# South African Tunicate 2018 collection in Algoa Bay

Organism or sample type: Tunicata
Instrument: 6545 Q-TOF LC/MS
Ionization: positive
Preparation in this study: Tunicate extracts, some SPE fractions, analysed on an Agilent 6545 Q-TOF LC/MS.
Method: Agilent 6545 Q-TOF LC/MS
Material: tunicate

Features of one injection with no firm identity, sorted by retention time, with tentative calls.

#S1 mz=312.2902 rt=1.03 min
* 53.0387  93 C4H5+
* 55.0546  1000 C4H7+
* 57.0519  46
* 57.0704  83 C4H9+
* 62.0599  47 C2H8NO+
* 65.0389  49 C5H5+
* 67.0539  179 C5H7+
* 69.0703  185 C5H9+
* 70.0648  40 C4H8N+
* 77.0390  112 C6H5+
* 79.0534  174 C6H7+
* 80.0582  77
* 81.0706  71 C6H9+
* 82.0657  152 C5H8N+
* 91.0541  275 C7H7+
* 105.0706  83 C8H9+
* 121.1012  47 C9H13+
* 128.0606  129
* 141.0725  60
* 165.0679  41
* 171.0792  47
* 210.0981  43
Identity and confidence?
Best ion formula, uncertain: C19H38NO2+. Confidence 0.87.

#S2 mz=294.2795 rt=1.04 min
* 55.0172  135 C3H3O+
* 55.0544  1000 C4H7+
* 56.0497  165 C3H6N+
* 56.0571  210
* 57.0697  99 C4H9+
* 65.0388  118 C5H5+
* 67.0542  450 C5H7+
* 68.0492  294 C4H6N+
* 69.0692  242 C5H9+
* 79.0536  359 C6H7+
* 81.0686  473
* 82.0651  380 C5H8N+
* 83.0842  286
* 91.0542  282 C7H7+
* 95.0851  560 C7H11+
* 96.0878  94
* 107.0849  88 C8H11+
* 109.1012  86 C8H13+
* 133.0651  132
* 152.9652  129
* 167.0857  123
* 239.0569  115
What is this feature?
Best ion formula, uncertain: C19H36NO+. Confidence 0.84.

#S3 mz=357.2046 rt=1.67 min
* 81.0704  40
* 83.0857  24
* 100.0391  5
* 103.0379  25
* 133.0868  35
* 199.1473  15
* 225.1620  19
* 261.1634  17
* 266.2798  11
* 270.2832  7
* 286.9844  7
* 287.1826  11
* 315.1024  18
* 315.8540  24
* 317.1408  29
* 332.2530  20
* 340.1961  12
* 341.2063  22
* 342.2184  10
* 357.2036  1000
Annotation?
Best ion formula, uncertain: C20H30NaO4+. A better scan would help confirm this.

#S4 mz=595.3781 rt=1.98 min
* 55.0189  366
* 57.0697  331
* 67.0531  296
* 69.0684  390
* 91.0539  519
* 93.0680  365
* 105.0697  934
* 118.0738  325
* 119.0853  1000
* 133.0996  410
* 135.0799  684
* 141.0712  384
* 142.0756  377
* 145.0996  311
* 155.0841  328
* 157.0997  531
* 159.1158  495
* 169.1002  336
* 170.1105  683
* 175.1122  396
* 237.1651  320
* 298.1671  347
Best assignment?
Small ions: 169.1002 C13H13+, 159.1158 C12H15+, 119.0853 C9H11+, 105.0697 C8H9+, 91.0539 C7H7+, 57.0697 C4H9+. Commonly read as 91.0539 (benzyl or tropylium), though other structures fit. No confident formula. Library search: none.

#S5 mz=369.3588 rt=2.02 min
* 57.0686  17
* 71.0841  24
* 72.0808  66 C4H10N+
* 89.0603  27
* 95.0859  33 C7H11+
* 97.0768  24 C5H9N2+
* 99.1152  13
* 114.1024  193 C5H12N3+
* 115.0846  27
* 115.1040  16
* 162.0878  18
* 215.1762  13
* 291.1208  15
* 309.1524  24
* 309.3283  60
* 310.3112  239 C20H40NO+ loss of CH5N3
* 311.1613  19
* 311.3119  76
* 312.3140  18
* 352.3314  134 C21H42N3O+ loss of NH3
* 353.3340  68
* 369.3584  1000 precursor
What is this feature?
Likely formula C21H44N4O ([M+H]+, ion C21H45N4O+). A better scan would help confirm this. Confidence 0.93.
Ranked candidates for C21H44N4O [M+H]+: N-[4-(diaminomethylideneamino)butyl]hexadecanamide, CCCCCCCCCCCCCCCC(=O)NCCCCN=C(N)N 17%; other 83%

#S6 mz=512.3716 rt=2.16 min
* 85.1012  38
* 86.0967  93 C5H12N+
* 89.0604  53
* 90.0620  29
* 104.1064  1000 C5H14NO+
* 105.1103  74
* 133.0845  30
* 139.1485  24
* 166.0590  51
* 177.1116  53
* 183.1342  25
* 184.0758  71
* 187.0932  45
* 310.0705  28
* 311.0710  35
* 327.1974  64
* 375.2507  30
* 408.0725  19
* 427.7768  21
* 485.4030  23
* 497.3873  40
* 512.3713  708 precursor
What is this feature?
Likely formula C25H54NO7P ([M+H]+, ion C25H55NO7P+). A better scan would help confirm this. Confidence 0.83.
Ranked candidates for C25H54NO7P [M+H]+: 1-O-(2-methoxyhexadecyl)-glycerol-3-phosphocholine, CCCCCCCCCCCCCCC(COCC(O)COP(=O)([O-])OCC[N+](C)(C)C)OC 27%; CCCCCCCCCCCCCCC(O)COCC(COP(=O)([O-])OCC[N+](C)(C)C)OC 10%; CCCCCCCCCCCCCCCC(C)(O)OCC(O)COP(=O)([O-])OCC[N+](C)(C)C 6%; CCCCCCCCCCCCCCCCCOCC(COP(=O)([O-])OCC[N+](C)(C)C)OO 5%; other 52%

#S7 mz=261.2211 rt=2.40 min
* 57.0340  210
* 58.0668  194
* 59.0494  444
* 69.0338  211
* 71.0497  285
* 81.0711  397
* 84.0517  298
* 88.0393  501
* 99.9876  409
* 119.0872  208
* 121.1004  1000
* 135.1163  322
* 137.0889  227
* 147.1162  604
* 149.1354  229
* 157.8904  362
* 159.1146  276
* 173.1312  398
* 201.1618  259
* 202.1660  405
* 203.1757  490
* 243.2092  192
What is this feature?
Ion formula C18H29O+; adduct and structure open. Some main peaks are unassigned, so the spectrum may be mixed.

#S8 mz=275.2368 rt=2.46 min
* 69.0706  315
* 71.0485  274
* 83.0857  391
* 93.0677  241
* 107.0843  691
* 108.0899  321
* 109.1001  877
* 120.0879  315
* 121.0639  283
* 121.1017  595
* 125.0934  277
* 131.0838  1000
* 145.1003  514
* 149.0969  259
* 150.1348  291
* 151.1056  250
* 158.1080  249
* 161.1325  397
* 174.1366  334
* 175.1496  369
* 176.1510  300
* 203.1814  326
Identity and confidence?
Ion formula C19H31O+; adduct and structure open.

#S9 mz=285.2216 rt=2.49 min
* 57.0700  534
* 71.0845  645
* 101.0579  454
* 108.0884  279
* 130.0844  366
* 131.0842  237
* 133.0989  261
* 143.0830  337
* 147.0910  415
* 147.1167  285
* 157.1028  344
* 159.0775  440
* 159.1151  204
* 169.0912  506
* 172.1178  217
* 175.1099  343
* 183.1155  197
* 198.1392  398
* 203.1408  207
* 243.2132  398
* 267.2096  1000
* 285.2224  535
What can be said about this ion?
Ion formula C20H29O+; adduct and structure open. Some main peaks are unassigned, so the spectrum may be mixed.

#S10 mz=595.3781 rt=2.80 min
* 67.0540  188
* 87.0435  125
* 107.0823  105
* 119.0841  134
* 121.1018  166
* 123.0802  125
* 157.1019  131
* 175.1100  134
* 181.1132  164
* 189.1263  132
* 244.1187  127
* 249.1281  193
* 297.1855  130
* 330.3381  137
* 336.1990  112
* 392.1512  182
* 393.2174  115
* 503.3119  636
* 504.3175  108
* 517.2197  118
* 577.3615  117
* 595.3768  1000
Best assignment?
Small ions: 157.1019 C12H13+, 121.1018 C9H13+, 87.0435 C4H7O2+, 67.0540 C5H7+. No confident formula. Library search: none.

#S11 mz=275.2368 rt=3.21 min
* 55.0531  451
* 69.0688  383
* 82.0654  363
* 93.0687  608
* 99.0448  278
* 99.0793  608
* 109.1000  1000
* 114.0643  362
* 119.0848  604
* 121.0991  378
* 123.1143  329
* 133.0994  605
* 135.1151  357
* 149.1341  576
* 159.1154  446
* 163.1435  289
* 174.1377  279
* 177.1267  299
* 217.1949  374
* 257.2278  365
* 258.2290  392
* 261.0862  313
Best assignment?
Ion formula C19H31O+; adduct and structure open. Some main peaks are unassigned, so the spectrum may be mixed.

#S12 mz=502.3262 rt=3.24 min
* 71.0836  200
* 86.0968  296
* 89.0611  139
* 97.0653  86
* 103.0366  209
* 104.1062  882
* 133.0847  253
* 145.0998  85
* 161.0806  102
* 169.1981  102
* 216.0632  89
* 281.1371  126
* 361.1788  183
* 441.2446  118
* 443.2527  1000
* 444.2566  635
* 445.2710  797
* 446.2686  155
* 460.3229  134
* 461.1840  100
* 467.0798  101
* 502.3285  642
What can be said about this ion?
Tentatively the lipid LPC O-16:1 (C24H50NO6P, [M+Na]+).

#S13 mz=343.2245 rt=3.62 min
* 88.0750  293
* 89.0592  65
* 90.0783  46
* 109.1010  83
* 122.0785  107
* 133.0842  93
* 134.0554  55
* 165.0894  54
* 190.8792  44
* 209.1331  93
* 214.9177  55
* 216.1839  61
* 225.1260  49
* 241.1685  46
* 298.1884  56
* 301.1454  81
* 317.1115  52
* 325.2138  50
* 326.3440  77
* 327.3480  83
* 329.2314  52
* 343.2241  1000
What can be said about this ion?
Best ion formula, uncertain: C20H32NaO3+. A better scan would help confirm this.

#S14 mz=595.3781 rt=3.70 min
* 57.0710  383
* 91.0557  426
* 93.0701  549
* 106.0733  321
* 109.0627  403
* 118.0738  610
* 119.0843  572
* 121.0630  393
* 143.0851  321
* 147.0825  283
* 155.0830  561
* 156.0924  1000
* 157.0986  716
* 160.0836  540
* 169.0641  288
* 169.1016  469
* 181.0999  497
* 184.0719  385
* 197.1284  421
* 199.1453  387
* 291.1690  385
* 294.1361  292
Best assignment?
Small ions: 169.1016 C13H13+, 143.0851 C11H11+, 93.0701 C7H9+. No confident formula. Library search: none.

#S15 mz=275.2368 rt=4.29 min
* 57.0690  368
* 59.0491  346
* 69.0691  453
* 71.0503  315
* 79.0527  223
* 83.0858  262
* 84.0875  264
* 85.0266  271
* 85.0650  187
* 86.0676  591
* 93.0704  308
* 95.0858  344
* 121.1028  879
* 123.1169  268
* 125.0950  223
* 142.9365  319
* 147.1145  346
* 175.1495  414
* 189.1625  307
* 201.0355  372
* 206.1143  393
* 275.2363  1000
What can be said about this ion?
Best ion formula, uncertain: C19H31O+.

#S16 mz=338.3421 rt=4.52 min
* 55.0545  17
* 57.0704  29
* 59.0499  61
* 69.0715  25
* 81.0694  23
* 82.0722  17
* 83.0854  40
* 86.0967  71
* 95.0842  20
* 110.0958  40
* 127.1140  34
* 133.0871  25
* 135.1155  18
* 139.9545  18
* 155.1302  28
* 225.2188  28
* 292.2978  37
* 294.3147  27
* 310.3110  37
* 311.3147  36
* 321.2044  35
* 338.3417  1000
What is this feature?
Best ion formula, uncertain: C22H44NO+.

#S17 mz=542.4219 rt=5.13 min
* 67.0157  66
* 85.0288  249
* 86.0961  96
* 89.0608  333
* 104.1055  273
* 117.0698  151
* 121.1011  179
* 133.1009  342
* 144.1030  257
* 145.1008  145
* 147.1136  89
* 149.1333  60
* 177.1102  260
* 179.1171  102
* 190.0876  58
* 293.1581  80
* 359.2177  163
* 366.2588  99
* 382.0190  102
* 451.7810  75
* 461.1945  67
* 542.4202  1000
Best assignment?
Best ion formula, uncertain: C34H56NO4+.

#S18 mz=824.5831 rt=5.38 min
* 182.1538  800 C11H20NO+
* 183.1564  25
* 184.1575  36
* 288.9754  13
* 496.3424  59 C23H50N3O6S+
* 497.3430  56 C24H53N2O4S2+
* 546.0580  21
* 627.0575  11
* 631.4001  11
* 640.5709  9
* 691.8688  8
* 699.0453  16
* 704.3366  22
* 731.5150  9
* 760.4944  13
* 768.4152  18
* 778.8161  10
* 811.5053  10
* 824.5834  1000 precursor
Best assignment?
Best ion formula, uncertain: C42H86N3O8S2+. Another ion of the same compound would help confirm this. Confidence 0.53.

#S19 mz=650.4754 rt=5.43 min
* 85.0997  31
* 89.0604  119
* 104.1046  35
* 119.0836  37
* 133.0847  49
* 184.0735  92
* 221.1361  30
* 287.1857  46 C15H27O5+
* 288.1874  41
* 306.2408  61 C19H32NO2+
* 307.2452  36
* 328.1356  36
* 348.2513  1000 C21H34NO3+
* 349.2528  297
* 350.2565  61
* 353.2178  72
* 403.8391  40
* 410.1769  38
* 551.3834  45 C32H56O5P+ loss of C2H13NO3
* 622.4295  43
* 635.3822  70
* 650.4749  173 precursor
What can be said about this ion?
Probably PC 26:0, C34H68NO8P, as [M+H]+. Confidence 0.75.

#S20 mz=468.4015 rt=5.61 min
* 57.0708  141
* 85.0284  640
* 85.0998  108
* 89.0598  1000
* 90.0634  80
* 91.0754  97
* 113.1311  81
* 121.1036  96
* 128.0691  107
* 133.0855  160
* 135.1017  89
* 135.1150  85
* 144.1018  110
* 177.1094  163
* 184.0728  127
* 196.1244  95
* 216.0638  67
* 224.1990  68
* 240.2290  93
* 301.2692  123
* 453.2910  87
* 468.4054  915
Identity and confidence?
Small ions: 135.1017 C6H15O3+, 91.0754 C4H11O2+, 89.0598 C4H9O2+, 85.0284 C4H5O2+. Commonly read as 89.0598 (polyethylene glycol unit), though other structures fit. No confident formula. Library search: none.

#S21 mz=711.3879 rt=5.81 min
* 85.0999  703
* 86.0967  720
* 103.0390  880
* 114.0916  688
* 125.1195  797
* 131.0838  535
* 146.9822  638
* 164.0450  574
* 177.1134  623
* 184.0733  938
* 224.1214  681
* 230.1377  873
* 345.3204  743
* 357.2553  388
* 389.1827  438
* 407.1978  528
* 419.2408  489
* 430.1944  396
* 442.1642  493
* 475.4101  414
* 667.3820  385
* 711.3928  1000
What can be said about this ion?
Small ions: 114.0916 C6H12NO+, 103.0390 C4H7O3+, 86.0967 C5H12N+. No confident formula. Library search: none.

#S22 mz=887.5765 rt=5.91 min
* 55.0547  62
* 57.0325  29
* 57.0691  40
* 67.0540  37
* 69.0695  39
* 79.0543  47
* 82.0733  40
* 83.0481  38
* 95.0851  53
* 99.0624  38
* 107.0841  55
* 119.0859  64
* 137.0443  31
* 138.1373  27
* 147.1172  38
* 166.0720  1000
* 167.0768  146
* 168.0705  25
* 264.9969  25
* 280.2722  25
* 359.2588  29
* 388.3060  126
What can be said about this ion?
Small ions: 119.0859 C9H11+, 95.0851 C7H11+, 55.0547 C4H7+. No confident formula. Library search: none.
